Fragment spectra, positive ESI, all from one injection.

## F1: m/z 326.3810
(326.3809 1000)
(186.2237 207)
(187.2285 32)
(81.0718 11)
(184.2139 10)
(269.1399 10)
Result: Tentatively Didecyl-dimethylammonium, CCCCCCCCCC[N+](C)(C)CCCCCCCCCC or a related isomer (C22H48N, [M]+). This scan alone may not settle the call. RT = 477 s.
Candidates for C22H48N [M]+, with the chance of each: Didecyl-dimethylammonium, CCCCCCCCCC[N+](C)(C)CCCCCCCCCC (66%); dimethyl-bis(8-methylnonyl)azanium, CC(C)CCCCCCC[N+](C)(C)CCCCCCCC(C)C (3%); not listed (31%)
Peak formulas, by exact mass: 186.2237 C12H28N+; 326.3809 precursor

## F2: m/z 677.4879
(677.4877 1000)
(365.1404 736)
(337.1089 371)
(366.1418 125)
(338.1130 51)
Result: Ion formula probably C34H70NaO11+. Another ion of the same compound would help confirm this. RT = 470 s

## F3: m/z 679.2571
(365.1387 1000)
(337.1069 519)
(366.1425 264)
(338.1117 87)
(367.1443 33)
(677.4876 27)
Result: Formula candidates: C31H44NaO15+ (95% of fragment height). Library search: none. RT = 491 s

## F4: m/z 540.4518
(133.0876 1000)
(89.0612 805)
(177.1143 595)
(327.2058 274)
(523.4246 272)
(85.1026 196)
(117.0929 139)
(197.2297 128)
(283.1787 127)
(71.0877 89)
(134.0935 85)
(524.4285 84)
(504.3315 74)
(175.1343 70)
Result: Tentatively CCCCCCCCCCCCCCOCCOCCOCCOCCOCCOCCOCCO or a related isomer (C28H58O8, [M+NH4]+). This scan alone may not settle the call. RT = 473 s.
Candidates for C28H58O8 [M+NH4]+, with the chance of each: CCCCCCCCCCCCCCOCCOCCOCCOCCOCCOCCOCCO (59%); not listed (41%)
Peak formulas, by exact mass: 85.1026 C6H13+; 117.0929 C6H13O2+; 175.1343 C9H19O3+; 327.2058 C14H31O8+; 523.4246 C28H59O8+ (loss of NH3)

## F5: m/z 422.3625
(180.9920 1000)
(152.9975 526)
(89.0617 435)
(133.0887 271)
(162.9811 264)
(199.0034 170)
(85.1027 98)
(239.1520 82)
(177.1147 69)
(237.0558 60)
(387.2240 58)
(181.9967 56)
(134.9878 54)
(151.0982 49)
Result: Low-mass fragments fit 89.0617 C4H9O2+, 85.1027 C6H13+. Possible markers: 89.0617 (polyethylene glycol unit). No formula scored well. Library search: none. RT = 461 s

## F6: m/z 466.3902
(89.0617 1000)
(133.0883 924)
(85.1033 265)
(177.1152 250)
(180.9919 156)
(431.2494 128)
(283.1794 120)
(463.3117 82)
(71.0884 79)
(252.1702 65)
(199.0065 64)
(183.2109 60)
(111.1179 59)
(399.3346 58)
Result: Low-mass fragments fit 111.1179 C8H15+, 89.0617 C4H9O2+. Possible markers: 89.0617 (polyethylene glycol unit). No formula scored well. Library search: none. RT = 455 s

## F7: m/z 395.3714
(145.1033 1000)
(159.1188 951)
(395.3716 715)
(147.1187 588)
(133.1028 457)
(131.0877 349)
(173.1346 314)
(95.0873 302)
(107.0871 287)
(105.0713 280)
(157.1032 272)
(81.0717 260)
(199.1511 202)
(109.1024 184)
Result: Ion formula probably C29H47+. This scan alone may not settle the call. RT = 475 s.
Peak formulas, by exact mass: 81.0717 C6H9+; 95.0873 C7H11+; 105.0713 C8H9+; 107.0871 C8H11+; 109.1024 C8H13+; 131.0877 C10H11+; 133.1028 C10H13+; 145.1033 C11H13+; 147.1187 C11H15+; 157.1032 C12H13+; 159.1188 C12H15+; 173.1346 C13H17+; 395.3716 precursor

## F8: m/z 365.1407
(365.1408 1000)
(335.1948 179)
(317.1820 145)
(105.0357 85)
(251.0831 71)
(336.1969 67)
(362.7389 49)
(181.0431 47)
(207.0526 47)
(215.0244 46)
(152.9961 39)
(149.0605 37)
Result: Ion formula probably C20H22NaO5+. This scan alone may not settle the call. RT = 462 s

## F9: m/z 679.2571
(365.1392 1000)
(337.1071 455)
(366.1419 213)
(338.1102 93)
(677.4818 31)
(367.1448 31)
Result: Formula candidates: C33H43O15+ (88% of fragment height). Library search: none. RT = 490 s

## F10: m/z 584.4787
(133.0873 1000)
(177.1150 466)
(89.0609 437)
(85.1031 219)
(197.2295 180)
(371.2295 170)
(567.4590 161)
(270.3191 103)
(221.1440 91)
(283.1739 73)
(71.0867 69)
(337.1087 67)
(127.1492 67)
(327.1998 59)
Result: Ion formula probably C30H66NO9+. This scan alone may not settle the call. RT = 472 s.
Peak formulas, by exact mass: 71.0867 C5H11+; 85.1031 C6H13+; 89.0609 C4H9O2+; 127.1492 C9H19+; 133.0873 C6H13O3+; 270.3191 C18H40N+; 283.1739 C12H27O7+; 327.1998 C14H31O8+; 371.2295 C16H35O9+

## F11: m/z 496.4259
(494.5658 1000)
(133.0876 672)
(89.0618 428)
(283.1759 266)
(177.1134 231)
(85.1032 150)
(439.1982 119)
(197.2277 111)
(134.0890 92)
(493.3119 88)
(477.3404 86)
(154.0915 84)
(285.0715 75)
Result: C26H58NO7+; most likely C26H54O7 as [M+NH4]+. No structure assigned. This scan alone may not settle the call. RT = 476 s.
Candidates for C26H54O7 [M+NH4]+, with the chance of each: 3,6,9,12,15,18-Hexaoxadotriacontan-1-ol, CCCCCCCCCCCCCCOCCOCCOCCOCCOCCOCCO (28%); CCCCCCCCCCCCC(C)OCCOCCOCCOCCOCCOCCO (in silico) (5%); not listed (67%)
Peak formulas, by exact mass: 85.1032 C6H13+; 197.2277 C14H29+; 283.1759 C12H27O7+

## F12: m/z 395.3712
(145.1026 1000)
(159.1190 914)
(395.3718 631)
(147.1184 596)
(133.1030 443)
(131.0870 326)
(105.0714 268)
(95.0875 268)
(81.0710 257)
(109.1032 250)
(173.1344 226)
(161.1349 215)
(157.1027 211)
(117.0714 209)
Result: C29H47+; most likely C29H50O2 as [M+H-2H2O]+. No structure assigned. Likely class: Steroids and steroid derivatives. RT = 477 s.
Peak formulas, by exact mass: 81.0710 C6H9+; 95.0875 C7H11+; 105.0714 C8H9+; 109.1032 C8H13+; 117.0714 C9H9+; 131.0870 C10H11+; 133.1030 C10H13+; 145.1026 C11H13+; 147.1184 C11H15+; 157.1027 C12H13+; 159.1190 C12H15+; 173.1344 C13H17+; 395.3718 precursor

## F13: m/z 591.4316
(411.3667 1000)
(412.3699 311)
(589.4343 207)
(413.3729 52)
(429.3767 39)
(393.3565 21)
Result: Ion formula probably C35H59O7+. This scan alone may not settle the call. RT = 480 s.
Candidates for C35H58O7 [M+H]+, with the chance of each: CCC(CCC(C)C1CCC2C3C(=O)C=C4CC(OC5OC(CO)C(O)C(O)C5O)CCC4(C)C3CCC12C)C(C)C (18%); not listed (82%)
Peak formulas, by exact mass: 411.3667 C29H47O+

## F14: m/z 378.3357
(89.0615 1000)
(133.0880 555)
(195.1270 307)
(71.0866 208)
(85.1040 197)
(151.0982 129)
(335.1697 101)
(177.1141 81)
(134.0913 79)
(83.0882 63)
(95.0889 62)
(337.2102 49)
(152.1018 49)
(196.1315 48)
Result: Low-mass fragments fit 89.0615 C4H9O2+, 71.0866 C5H11+. Possible markers: 89.0615 (polyethylene glycol unit). No formula scored well. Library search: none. RT = 454 s

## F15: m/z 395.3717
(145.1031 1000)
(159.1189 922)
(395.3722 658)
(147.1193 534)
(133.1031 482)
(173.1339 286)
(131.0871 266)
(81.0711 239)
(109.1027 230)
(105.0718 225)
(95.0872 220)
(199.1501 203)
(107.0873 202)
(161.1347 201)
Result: Ion formula probably C29H47+. This scan alone may not settle the call. RT = 469 s.
Peak formulas, by exact mass: 81.0711 C6H9+; 95.0872 C7H11+; 105.0718 C8H9+; 107.0873 C8H11+; 109.1027 C8H13+; 131.0871 C10H11+; 133.1031 C10H13+; 145.1031 C11H13+; 159.1189 C12H15+; 161.1347 C12H17+; 173.1339 C13H17+; 199.1501 C15H19+; 395.3722 precursor

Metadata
Sample origin: Homo sapiens
MS platform: maXis
Preparation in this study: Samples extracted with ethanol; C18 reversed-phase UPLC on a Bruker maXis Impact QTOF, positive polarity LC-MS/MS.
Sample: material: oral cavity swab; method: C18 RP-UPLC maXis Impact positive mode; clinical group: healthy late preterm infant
